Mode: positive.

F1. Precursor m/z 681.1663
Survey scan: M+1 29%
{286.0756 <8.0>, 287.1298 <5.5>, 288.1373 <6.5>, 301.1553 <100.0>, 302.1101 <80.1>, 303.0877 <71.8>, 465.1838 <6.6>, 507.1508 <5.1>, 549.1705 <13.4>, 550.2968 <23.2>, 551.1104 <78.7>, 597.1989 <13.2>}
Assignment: Composition C30H33O18+; not identified further. A better scan would help confirm this. Some main peaks are unassigned, so the spectrum may be mixed. Retention time: 48.8 min. Collision energy 35.

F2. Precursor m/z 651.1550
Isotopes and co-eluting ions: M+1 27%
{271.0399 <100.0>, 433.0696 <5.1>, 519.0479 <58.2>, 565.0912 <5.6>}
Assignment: C29H31O17+; most likely C29H30O17 as [M+H]+. No structure assigned. A better scan would help confirm this. Retention time: 48.9 min. Collision energy 35.

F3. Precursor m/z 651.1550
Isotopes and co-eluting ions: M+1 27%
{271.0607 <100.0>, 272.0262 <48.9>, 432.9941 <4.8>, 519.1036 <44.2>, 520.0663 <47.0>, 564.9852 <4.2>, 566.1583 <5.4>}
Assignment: C29H31O17+; most likely C29H30O17 as [M+H]+. No structure assigned. A better scan would help confirm this. Retention time: 48.9 min. Collision energy 35.
Assigned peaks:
271.0607 = C15H11O5+

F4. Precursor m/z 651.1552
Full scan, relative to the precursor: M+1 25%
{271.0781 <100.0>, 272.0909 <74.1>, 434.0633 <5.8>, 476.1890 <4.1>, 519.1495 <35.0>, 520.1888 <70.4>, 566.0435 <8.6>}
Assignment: Composition C29H31O17+; not identified further. A better scan would help confirm this. Some main peaks are unassigned, so the spectrum may be mixed. Retention time: 49.0 min. Collision energy 35.

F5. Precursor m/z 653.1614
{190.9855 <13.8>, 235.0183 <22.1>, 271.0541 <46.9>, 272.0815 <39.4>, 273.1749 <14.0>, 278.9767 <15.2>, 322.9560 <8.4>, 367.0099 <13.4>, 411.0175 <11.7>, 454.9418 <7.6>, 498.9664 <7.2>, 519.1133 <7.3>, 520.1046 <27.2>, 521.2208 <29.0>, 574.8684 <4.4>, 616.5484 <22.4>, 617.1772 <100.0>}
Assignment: Tentative composition C29H31O17+. The selected precursor is its M+2 isotope peak. The spectrum may be mixed. Retention time: 49.1 min. Collision energy 35.

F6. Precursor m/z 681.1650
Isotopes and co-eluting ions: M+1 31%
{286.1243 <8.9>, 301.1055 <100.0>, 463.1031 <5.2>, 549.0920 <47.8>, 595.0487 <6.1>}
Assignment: Tentative composition C30H33O18+. A better scan would help confirm this. Retention time: 49.3 min. Collision energy 35.

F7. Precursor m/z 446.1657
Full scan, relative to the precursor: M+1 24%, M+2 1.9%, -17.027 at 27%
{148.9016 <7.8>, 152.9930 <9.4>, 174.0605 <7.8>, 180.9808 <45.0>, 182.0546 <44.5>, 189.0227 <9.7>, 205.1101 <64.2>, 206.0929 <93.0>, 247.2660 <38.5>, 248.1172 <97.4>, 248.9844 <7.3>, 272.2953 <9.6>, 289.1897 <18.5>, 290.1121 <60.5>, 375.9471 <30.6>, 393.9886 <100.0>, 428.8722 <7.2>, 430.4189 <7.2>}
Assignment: Composition C19H28NO11+; not identified further. A better scan would help confirm this. Retention time: 49.3 min. Collision energy 35.

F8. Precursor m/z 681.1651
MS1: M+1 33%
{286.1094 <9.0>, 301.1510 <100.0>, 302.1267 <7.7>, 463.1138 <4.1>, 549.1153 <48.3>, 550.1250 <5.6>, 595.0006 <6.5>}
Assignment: Tentative composition C30H33O18+. A better scan would help confirm this. Retention time: 49.3 min. Collision energy 35.

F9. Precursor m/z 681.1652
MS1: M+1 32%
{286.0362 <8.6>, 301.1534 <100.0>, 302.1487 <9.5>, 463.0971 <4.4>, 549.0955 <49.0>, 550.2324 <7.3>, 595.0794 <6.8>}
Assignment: Tentative composition C30H33O18+. A better scan would help confirm this. Some main peaks are unassigned, so the spectrum may be mixed. Retention time: 49.3 min. Collision energy 35.

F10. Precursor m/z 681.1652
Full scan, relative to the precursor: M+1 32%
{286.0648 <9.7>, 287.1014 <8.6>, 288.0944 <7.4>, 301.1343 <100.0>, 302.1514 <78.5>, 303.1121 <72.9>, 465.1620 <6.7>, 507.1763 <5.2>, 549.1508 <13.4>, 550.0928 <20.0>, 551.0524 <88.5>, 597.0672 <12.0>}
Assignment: Tentative composition C30H33O18+. A better scan would help confirm this. Some main peaks are unassigned, so the spectrum may be mixed. Retention time: 49.3 min. Collision energy 35.

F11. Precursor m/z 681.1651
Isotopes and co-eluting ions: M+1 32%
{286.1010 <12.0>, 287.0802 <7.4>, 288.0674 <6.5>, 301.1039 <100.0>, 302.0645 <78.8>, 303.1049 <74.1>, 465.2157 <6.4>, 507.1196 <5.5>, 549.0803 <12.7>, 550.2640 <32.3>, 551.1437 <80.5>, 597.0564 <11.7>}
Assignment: Tentative composition C30H33O18+. A better scan would help confirm this. Retention time: 49.3 min. Collision energy 35.

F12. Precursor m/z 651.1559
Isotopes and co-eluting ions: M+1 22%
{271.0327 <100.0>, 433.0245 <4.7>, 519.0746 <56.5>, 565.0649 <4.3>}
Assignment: Composition C29H31O17+; not identified further. A better scan would help confirm this. Some main peaks are unassigned, so the spectrum may be mixed. Retention time: 49.4 min. Collision energy 35.

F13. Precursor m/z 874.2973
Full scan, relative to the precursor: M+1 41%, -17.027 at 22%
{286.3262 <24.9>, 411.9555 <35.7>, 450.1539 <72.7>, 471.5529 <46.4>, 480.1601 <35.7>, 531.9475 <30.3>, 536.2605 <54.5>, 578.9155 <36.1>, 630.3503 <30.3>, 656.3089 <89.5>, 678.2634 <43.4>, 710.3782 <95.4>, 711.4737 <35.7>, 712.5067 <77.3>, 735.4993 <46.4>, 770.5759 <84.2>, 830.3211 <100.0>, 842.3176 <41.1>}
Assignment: Composition C38H52NO22+; not identified further. Another ion of the same compound would help confirm this. Some main peaks are unassigned, so the spectrum may be mixed. Retention time: 49.5 min. Collision energy 35.

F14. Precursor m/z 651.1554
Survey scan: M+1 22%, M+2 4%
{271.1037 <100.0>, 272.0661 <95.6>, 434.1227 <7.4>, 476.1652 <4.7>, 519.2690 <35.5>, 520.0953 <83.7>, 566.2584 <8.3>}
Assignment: Composition C29H31O17+; not identified further. A better scan would help confirm this. Retention time: 49.5 min. Collision energy 35.

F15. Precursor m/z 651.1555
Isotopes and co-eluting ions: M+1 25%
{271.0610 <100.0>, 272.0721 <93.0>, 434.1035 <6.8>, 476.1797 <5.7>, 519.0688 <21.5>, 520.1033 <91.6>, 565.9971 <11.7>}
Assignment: Composition C29H31O17+; not identified further. A better scan would help confirm this. Retention time: 49.5 min. Collision energy 35.

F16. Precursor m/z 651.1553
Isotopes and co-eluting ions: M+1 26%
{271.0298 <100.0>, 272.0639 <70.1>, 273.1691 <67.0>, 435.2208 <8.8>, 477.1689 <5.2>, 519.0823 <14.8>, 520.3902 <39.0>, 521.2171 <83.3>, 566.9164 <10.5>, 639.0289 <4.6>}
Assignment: Composition C29H31O17+; not identified further. A better scan would help confirm this. Retention time: 49.6 min. Collision energy 35.

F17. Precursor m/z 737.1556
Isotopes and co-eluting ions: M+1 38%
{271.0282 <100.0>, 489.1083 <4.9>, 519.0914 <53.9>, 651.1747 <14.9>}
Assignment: Tentative composition C32H33O20+. A better scan would help confirm this. Retention time: 49.6 min. Collision energy 35.

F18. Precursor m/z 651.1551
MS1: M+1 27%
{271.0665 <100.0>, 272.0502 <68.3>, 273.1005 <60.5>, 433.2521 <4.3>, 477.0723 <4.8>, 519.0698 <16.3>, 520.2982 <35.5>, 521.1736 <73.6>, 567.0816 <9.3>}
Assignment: Composition C29H31O17+; not identified further. A better scan would help confirm this. Some main peaks are unassigned, so the spectrum may be mixed. Retention time: 49.6 min. Collision energy 35.

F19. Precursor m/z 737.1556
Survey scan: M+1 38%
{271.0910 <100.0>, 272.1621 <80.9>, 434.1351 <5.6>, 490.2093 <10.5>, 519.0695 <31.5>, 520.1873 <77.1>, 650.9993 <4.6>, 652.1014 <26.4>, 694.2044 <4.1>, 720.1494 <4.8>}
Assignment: Tentative composition C32H33O20+. A better scan would help confirm this. Some main peaks are unassigned, so the spectrum may be mixed. Retention time: 49.7 min. Collision energy 35.

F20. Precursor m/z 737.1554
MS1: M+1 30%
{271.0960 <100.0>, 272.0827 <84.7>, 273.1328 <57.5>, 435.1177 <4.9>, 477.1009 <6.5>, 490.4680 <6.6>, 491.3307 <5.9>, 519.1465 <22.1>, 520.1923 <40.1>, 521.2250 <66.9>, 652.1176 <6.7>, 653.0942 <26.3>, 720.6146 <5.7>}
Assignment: Tentative composition C32H33O20+. A better scan would help confirm this. Retention time: 49.7 min. Collision energy 35.
Assigned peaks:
477.1009 = C22H21O12+
273.1328 = C13H21O6+
272.0827 = C19H12O2+•
271.0960 = C16H15O4+

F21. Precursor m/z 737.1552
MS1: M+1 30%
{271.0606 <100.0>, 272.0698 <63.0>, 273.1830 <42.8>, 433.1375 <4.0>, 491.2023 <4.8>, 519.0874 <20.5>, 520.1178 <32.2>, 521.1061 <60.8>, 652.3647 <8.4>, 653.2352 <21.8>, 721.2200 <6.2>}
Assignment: Tentative composition C32H33O20+. A better scan would help confirm this. Retention time: 49.7 min. Collision energy 35.

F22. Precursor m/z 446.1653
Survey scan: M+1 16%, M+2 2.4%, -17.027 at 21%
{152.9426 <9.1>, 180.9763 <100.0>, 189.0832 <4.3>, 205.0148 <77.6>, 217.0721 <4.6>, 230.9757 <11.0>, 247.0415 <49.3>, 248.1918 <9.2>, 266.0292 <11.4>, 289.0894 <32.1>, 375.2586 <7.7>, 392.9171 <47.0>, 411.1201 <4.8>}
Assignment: Composition C19H28NO11+; not identified further. A better scan would help confirm this. Some main peaks are unassigned, so the spectrum may be mixed. Retention time: 49.8 min. Collision energy 35.

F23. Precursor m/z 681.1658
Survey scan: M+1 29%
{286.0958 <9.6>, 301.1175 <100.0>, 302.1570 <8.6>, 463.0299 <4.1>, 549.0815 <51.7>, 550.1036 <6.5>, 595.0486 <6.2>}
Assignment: Composition C30H33O18+; not identified further. A better scan would help confirm this. Some main peaks are unassigned, so the spectrum may be mixed. Retention time: 49.8 min. Collision energy 35.

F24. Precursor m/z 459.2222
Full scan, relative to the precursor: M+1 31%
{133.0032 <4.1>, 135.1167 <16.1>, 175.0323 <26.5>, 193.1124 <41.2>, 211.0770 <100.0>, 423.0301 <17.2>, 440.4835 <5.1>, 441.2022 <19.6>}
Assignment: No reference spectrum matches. Formula: undetermined. Neutral losses: C12H20O10 to 135.1167. Retention time: 49.8 min. Collision energy 35.

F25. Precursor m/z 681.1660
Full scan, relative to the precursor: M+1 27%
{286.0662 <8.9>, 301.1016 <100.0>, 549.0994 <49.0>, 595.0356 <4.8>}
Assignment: C30H33O18+; most likely C30H32O18 as [M+H]+. No structure assigned. A better scan would help confirm this. Retention time: 49.9 min. Collision energy 35.
Assigned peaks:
301.1016 = C24H13+

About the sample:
Listed for the study as a whole: Petroselinum crispum, blank sample
Mass spectrometer: LTQ-FT (Thermo Fisher Scientific)
This injection: treatment: greenhouse grown, 34S labeled; organism: Petroselinum crispum; cultivar: Paramount; tissue: shoot
Dataset: LC-MS analysis of parsley
